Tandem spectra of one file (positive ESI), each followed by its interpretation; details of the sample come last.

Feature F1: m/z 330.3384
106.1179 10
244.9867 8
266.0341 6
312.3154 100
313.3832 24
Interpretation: Tentative composition C20H44NO2+. Some main peaks are unassigned, so the spectrum may be mixed. Observed at 29.3 min.

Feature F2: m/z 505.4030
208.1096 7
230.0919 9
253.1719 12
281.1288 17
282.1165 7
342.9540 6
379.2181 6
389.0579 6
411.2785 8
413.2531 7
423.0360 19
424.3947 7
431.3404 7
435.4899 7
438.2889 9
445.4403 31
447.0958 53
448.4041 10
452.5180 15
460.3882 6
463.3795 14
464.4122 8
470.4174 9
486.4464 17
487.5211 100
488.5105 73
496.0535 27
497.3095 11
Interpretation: Tentative composition C30H53N2O4+. A better scan would help confirm this. Some main peaks are unassigned, so the spectrum may be mixed. Observed at 29.7 min.

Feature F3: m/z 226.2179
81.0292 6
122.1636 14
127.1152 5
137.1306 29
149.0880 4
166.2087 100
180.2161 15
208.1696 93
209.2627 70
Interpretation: Tentative composition C14H28NO+. A better scan would help confirm this. Some main peaks are unassigned, so the spectrum may be mixed. Observed at 29.2 min.

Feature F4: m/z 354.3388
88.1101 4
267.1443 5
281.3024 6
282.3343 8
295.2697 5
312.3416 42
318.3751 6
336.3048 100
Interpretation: Tentative composition C22H44NO2+. (p = 0.87). Observed at 29.6 min.

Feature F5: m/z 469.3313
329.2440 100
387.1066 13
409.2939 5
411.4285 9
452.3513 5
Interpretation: Tentative composition C28H46NaO4+. A better scan would help confirm this. Observed at 29.8 min.

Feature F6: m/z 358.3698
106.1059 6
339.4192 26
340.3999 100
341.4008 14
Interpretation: Tentative composition C22H48NO2+. Observed at 29.1 min.

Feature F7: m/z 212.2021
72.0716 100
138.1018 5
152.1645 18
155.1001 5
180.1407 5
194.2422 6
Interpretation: Tentative composition C13H26NO+. Some main peaks are unassigned, so the spectrum may be mixed. Observed at 29.2 min.

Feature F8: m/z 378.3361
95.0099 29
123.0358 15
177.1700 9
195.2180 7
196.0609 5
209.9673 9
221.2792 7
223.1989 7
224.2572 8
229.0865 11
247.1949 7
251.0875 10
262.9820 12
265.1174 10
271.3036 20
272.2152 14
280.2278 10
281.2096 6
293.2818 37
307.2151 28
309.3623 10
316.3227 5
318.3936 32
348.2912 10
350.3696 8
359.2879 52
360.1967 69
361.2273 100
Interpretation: Tentative composition C22H45NNaO2+. Another ion of the same compound would help confirm this. Some main peaks are unassigned, so the spectrum may be mixed. Observed at 29.8 min.

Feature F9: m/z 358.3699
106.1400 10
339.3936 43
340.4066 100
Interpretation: Tentative composition C22H48NO2+. A better scan would help confirm this. Observed at 29.4 min.

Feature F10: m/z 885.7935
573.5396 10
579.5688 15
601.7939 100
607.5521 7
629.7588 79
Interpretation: Composition C55H106NaO6+; not identified further. A better scan would help confirm this. Observed at 29.2 min.

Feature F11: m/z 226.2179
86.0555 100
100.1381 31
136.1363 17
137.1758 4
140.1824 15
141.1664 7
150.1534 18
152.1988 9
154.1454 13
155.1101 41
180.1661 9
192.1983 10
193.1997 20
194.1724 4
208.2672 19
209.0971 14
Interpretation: Tentative composition C14H28NO+. A better scan would help confirm this. Some main peaks are unassigned, so the spectrum may be mixed. Observed at 29.7 min.

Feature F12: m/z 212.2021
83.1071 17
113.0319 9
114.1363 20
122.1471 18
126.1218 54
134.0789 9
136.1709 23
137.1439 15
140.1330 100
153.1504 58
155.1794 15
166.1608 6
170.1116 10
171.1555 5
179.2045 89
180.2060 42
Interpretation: Tentative composition C13H26NO+. Some main peaks are unassigned, so the spectrum may be mixed. Observed at 29.7 min.

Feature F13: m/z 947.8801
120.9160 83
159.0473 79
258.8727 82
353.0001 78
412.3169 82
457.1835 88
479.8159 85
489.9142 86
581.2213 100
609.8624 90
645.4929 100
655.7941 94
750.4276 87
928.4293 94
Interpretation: Tentative composition C59H115N2O6+. Another ion of the same compound would help confirm this. Observed at 29.2 min.

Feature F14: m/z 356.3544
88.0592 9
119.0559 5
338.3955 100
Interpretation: Composition C22H46NO2+; not identified further. Some main peaks are unassigned, so the spectrum may be mixed. Observed at 29.4 min.

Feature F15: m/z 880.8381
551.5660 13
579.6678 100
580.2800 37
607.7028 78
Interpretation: Tentative composition C55H110NO6+. Observed at 29.2 min.

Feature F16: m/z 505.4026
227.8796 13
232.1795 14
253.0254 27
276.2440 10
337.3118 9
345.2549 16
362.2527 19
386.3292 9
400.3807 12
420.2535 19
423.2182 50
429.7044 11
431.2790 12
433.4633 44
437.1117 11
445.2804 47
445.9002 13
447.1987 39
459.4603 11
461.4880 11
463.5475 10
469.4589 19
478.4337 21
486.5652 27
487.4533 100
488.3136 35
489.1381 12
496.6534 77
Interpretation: Tentative composition C30H53N2O4+. A better scan would help confirm this. Some main peaks are unassigned, so the spectrum may be mixed. Observed at 29.8 min.

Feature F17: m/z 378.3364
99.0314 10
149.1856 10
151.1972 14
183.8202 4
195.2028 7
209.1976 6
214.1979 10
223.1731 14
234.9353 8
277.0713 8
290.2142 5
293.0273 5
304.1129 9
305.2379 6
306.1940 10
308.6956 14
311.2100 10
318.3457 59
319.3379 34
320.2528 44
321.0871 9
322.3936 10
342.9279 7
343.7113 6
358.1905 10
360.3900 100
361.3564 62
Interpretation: Composition C22H45NNaO2+; not identified further. Another ion of the same compound would help confirm this. Some main peaks are unassigned, so the spectrum may be mixed. Observed at 29.6 min.

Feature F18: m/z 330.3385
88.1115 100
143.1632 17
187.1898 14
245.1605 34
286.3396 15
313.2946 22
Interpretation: Tentative composition C20H44NO2+. Observed at 29.4 min.

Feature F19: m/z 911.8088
95.0882 2
97.1039 1
109.1040 1
123.1199 1
239.2384 1 C16H31O+
265.2542 1 C18H33O+
267.2699 1 C18H35O+
577.5229 4 C37H69O4+
578.5254 1
579.5388 3 C37H71O4+
580.5422 1
599.5051 3 C37H68NaO4+
600.5087 1
601.5207 3
602.5237 1
605.5544 15 C39H73O4+
606.5580 6
607.5699 7 C39H75O4+
608.5737 3
627.5365 16 C39H72NaO4+
628.5402 6
629.5518 6 C39H74NaO4+
630.5549 2
633.5856 5 C41H77O4+
634.5895 2
655.5677 5 C41H76NaO4+
656.5710 2
911.8099 100 precursor
Interpretation: C57H108NaO6+; most likely C57H108O6 as [M+Na]+. No structure assigned. Likely class: Glycerolipids. (p = 0.87). Observed at 29.2 min.

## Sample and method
Species: Homo sapiens
Instrument: LTQ Orbitrap Velos
Study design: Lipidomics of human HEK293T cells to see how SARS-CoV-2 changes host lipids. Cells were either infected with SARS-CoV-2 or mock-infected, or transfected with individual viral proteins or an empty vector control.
Time: 48 h
Treatment: viral protein ORF3a plasmid
Material: cells
Strain: HEK293T
Study: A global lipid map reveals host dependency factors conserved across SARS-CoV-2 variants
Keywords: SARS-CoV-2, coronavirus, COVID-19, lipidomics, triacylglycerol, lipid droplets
